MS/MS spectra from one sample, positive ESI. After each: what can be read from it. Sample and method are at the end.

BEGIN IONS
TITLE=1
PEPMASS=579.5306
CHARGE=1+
95.085 70 C7H11+
96.089 2
97.101 29 C7H13+
109.101 53 C8H13+
110.104 2
111.117 14 C8H15+
121.101 2
123.116 32 C9H15+
125.132 5 C9H17+
137.132 15 C10H17+
151.148 6 C11H19+
165.163 4 C12H21+
179.179 2
221.225 4 C16H29+
239.236 16 C16H31O+
249.257 3 C18H33+
267.267 10 C18H35O+
579.533 100 precursor
END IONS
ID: Ion formula probably C37H71O4+. RT 72.2 min.

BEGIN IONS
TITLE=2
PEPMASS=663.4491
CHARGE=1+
551.434 12
607.423 100 C39H60O3P+
END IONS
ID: Likely Tris(2,4-di-tert-butylphenyl)phosphate, CC(C)(C)c1ccc(OP(=O)(Oc2ccc(C(C)(C)C)cc2C(C)(C)C)Oc2ccc(C(C)(C)C)cc2C(C)(C)C)c(C(C)(C)C)c1 (C42H63O4P, [M+H]+). A better scan would help confirm this. RT 72.3 min.
Possible structures for C42H63O4P [M+H]+ (probability): Tris(2,4-di-tert-butylphenyl)phosphate, CC(C)(C)c1ccc(OP(=O)(Oc2ccc(C(C)(C)C)cc2C(C)(C)C)Oc2ccc(C(C)(C)C)cc2C(C)(C)C)c(C(C)(C)C)c1: 74%; tris(3,5-ditert-butylphenyl) phosphate, CC(C)(C)c1cc(OP(=O)(Oc2cc(C(C)(C)C)cc(C(C)(C)C)c2)Oc2cc(C(C)(C)C)cc(C(C)(C)C)c2)cc(C(C)(C)C)c1: 4%; something else: 22%

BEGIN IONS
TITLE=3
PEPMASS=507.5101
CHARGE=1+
95.085 18 C7H11+
97.101 16 C7H13+
109.101 16 C8H13+
111.117 9 C8H15+
121.101 4 C9H13+
123.116 10 C9H15+
125.096 4 C8H13O+
125.132 4 C9H17+
135.116 5 C10H15+
137.132 8 C10H17+
139.111 4 C9H15O+
149.132 5 C11H17+
151.148 3 C11H19+
153.127 4 C10H17O+
163.148 4 C12H19+
167.143 4 C11H19O+
191.178 3 C14H23+
243.015 5
271.049 4
433.440 3 C30H57O+
453.465 50 C30H61O2+
507.512 100 precursor
END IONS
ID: Ion formula probably C34H67O2+. RT 72.3 min.

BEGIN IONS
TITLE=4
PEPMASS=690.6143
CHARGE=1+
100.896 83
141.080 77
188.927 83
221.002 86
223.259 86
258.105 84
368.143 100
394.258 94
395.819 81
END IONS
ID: Ion formula probably C47H80NO2+. RT 72.4 min.

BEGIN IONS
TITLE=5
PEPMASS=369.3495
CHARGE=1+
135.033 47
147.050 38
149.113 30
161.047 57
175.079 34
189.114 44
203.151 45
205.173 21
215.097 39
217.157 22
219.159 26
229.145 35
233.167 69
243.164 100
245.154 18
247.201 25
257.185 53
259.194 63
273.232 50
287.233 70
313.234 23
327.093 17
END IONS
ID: The ion is C27H45+. A better scan would help confirm this. Some main peaks are unassigned, so the spectrum may be mixed. RT 72.5 min.

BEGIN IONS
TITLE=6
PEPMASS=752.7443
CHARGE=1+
95.085 14 C7H11+
257.247 22 C16H33O2+
283.262 33 C18H35O2+
285.278 19 C18H37O2+
297.277 22 C19H37O2+
311.293 100 C20H39O2+
313.308 15 C20H41O2+
325.308 23 C21H41O2+
339.325 83 C22H43O2+
353.340 19 C23H45O2+
367.356 60 C24H47O2+
395.387 29 C26H51O2+
397.402 15 C26H53O2+
409.404 12 C27H53O2+
423.418 53 C28H55O2+
425.432 15 C28H57O2+
437.433 20 C29H57O2+
451.449 67 C30H59O2+
465.465 19 C31H61O2+
479.480 75 C32H63O2+
493.495 17 C33H65O2+
507.511 22 C34H67O2+
END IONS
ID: Ion C48H98NO4+, likely [M+NH4]+ of C48H94O4; structure open. RT 72.8 min.

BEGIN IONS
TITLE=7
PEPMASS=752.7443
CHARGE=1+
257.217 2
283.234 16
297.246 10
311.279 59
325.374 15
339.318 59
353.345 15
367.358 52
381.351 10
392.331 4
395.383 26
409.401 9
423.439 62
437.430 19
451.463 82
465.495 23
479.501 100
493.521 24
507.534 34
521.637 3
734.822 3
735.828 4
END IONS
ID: Ion formula probably C48H98NO4+. A better scan would help confirm this. RT 72.9 min.

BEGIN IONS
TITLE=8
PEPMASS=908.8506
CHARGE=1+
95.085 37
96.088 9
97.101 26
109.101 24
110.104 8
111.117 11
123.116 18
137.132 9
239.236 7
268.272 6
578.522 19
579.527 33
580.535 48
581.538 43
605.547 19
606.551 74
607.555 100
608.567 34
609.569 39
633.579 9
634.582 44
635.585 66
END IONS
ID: Ion formula probably C57H112NO6+. What was isolated is the M+2 isotope of that ion. RT 72.9 min.

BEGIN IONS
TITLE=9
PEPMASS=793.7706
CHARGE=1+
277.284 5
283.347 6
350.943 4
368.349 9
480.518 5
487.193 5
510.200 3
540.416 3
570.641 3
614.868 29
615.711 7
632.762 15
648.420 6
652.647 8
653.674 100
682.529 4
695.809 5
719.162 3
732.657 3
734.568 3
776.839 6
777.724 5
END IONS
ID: Ion formula probably C50H101N2O4+. A better scan would help confirm this. RT 72.9 min.

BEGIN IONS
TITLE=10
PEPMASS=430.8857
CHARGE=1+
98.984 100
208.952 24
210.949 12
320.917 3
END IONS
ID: Likely inorganic or metal-containing ion. RT 73.1 min.

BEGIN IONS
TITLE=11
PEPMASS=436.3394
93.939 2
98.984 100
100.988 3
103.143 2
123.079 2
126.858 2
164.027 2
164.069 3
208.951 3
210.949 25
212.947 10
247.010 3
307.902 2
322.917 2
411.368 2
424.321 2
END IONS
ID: Ion formula probably C26H46NO4+. A better scan would help confirm this. Some main peaks are unassigned, so the spectrum may be mixed. RT 73.2 min.

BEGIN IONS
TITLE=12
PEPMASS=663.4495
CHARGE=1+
439.202 14 C26H32O4P+
495.264 100 C30H40O4P+
551.327 65 C34H48O4P+
607.389 16 C38H56O4P+
END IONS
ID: Likely Tris(2,4-di-tert-butylphenyl)phosphate, CC(C)(C)c1ccc(OP(=O)(Oc2ccc(C(C)(C)C)cc2C(C)(C)C)Oc2ccc(C(C)(C)C)cc2C(C)(C)C)c(C(C)(C)C)c1 (C42H63O4P, [M+H]+). Likely class: Organic phosphoric acids and derivatives. RT 73.2 min.
Possible structures for C42H63O4P [M+H]+ (probability): Tris(2,4-di-tert-butylphenyl)phosphate, CC(C)(C)c1ccc(OP(=O)(Oc2ccc(C(C)(C)C)cc2C(C)(C)C)Oc2ccc(C(C)(C)C)cc2C(C)(C)C)c(C(C)(C)C)c1: 80%; tris(3,5-ditert-butylphenyl) phosphate, CC(C)(C)c1cc(OP(=O)(Oc2cc(C(C)(C)C)cc(C(C)(C)C)c2)Oc2cc(C(C)(C)C)cc(C(C)(C)C)c2)cc(C(C)(C)C)c1: 4%; something else: 16%

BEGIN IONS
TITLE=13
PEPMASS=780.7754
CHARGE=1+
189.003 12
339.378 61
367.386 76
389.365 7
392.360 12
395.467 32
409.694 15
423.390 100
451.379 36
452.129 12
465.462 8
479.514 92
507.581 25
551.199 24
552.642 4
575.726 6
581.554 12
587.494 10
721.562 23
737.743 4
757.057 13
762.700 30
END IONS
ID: Ion formula probably C50H102NO4+. A better scan would help confirm this. Some main peaks are unassigned, so the spectrum may be mixed. RT 73.5 min.

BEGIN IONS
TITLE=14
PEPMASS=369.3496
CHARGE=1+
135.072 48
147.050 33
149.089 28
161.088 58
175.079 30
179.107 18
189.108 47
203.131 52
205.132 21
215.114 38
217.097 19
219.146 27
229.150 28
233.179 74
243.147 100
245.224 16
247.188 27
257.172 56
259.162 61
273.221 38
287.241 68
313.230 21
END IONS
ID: The ion is C27H45+. A better scan would help confirm this. Some main peaks are unassigned, so the spectrum may be mixed. RT 73.8 min.

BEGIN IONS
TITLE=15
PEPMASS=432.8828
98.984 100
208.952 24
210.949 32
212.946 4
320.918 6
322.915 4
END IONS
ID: Likely inorganic or metal-containing ion. RT 73.9 min.

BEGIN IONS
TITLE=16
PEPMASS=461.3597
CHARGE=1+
95.085 11 C7H11+
97.955 6
103.899 6
109.100 8 C8H13+
123.119 7
149.023 100 C8H5O3+
223.976 6
237.751 6
359.741 6
END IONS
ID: Ion C29H49O4+, likely [M+H]+ of C29H48O4; structure open. Likely class: Benzene and substituted derivatives. RT 74.2 min.
Possible structures for C29H48O4 [M+H]+ (probability): 1-O-decyl 2-O-undecyl benzene-1,2-dicarboxylate, CCCCCCCCCCCOC(=O)c1ccccc1C(=O)OCCCCCCCCCC: 19%; 2-henicosoxycarbonylbenzoic acid, CCCCCCCCCCCCCCCCCCCCCOC(=O)c1ccccc1C(=O)O: 7%; 1-O-decyl 2-O-(9-methyldecyl) benzene-1,2-dicarboxylate, CCCCCCCCCCOC(=O)c1ccccc1C(=O)OCCCCCCCCC(C)C: 3%; something else: 71%

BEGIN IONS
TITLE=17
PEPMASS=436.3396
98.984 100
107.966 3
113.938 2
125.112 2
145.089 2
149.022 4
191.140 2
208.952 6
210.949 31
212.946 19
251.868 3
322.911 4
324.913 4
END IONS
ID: Ion formula probably C26H46NO4+. A better scan would help confirm this. Some main peaks are unassigned, so the spectrum may be mixed. RT 74.4 min.

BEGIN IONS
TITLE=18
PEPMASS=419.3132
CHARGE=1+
115.897 7
123.116 9 C9H15+
135.118 9
149.023 100 C8H5O3+
196.781 6
196.792 5
207.255 8
217.049 8
249.051 7
260.233 7
340.201 7
END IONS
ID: Ion C26H43O4+, likely [M+H]+ of C26H42O4; structure open. Likely class: Benzene and substituted derivatives. RT 74.5 min.
Possible structures for C26H42O4 [M+H]+ (probability): Diisononyl phthalate, CC(C)CCCCCCOC(=O)c1ccccc1C(=O)OCCCCCCC(C)C: 18%; Octyl decyl phthalate, CCCCCCCCCCOC(=O)c1ccccc1C(=O)OCCCCCCCC: 6%; 2-O-(5-methylhexyl) 1-O-undecyl benzene-1,2-dicarboxylate, CCCCCCCCCCCOC(=O)c1ccccc1C(=O)OCCCCC(C)C: 4%; 1-O-dodecyl 2-O-(4-methylpentyl) benzene-1,2-dicarboxylate, CCCCCCCCCCCCOC(=O)c1ccccc1C(=O)OCCCC(C)C: 4%; Dinonyl phthalate, CCCCCCCCCOC(=O)c1ccccc1C(=O)OCCCCCCCCC: 4%; something else: 64%

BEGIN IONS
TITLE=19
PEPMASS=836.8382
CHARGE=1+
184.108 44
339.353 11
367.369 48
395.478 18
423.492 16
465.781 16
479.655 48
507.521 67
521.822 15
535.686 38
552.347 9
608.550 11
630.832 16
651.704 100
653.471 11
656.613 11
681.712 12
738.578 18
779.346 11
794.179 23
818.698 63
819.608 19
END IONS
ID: Ion formula probably C54H110NO4+. A better scan would help confirm this. RT 74.8 min.

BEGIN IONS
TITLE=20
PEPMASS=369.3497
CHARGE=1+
95.085 7 C7H11+
109.101 11 C8H13+
121.100 4 C9H13+
123.116 5 C9H15+
135.116 13 C10H15+
147.116 16 C11H15+
149.132 7 C11H17+
161.132 16 C12H17+
163.148 4 C12H19+
175.147 8 C13H19+
189.163 4 C14H21+
203.179 6 C15H23+
215.178 6 C16H23+
233.225 6 C17H29+
243.210 7 C18H27+
247.241 4 C18H31+
257.226 5 C19H29+
259.241 5 C19H31+
273.257 4 C20H33+
287.272 6 C21H35+
327.077 32
369.350 100 precursor
END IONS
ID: The ion is C27H45+. Likely class: Steroids and steroid derivatives. RT 74.9 min.

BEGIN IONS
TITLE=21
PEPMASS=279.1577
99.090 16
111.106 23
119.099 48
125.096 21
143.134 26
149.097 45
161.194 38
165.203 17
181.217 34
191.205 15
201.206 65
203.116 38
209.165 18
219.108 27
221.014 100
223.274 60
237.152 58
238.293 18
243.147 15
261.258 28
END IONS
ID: The ion is C16H23O4+. A better scan would help confirm this. RT 74.9 min.

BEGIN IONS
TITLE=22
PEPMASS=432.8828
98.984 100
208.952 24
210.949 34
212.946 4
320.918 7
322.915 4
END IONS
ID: Likely inorganic or metal-containing ion. RT 75.0 min.

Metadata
Organism or sample type: Mus musculus
MS platform: LTQ Orbitrap Velos
Time: 2 days
Treatment: West Nile virus E218A mutant
Method: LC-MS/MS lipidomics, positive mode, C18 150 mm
Strain: C57BL/6J
Extract: MPLEx chloroform/methanol, lipid phase
Material: brain cortex
Dataset: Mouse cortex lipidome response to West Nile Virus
Tags: omics, lipidomics, WNV
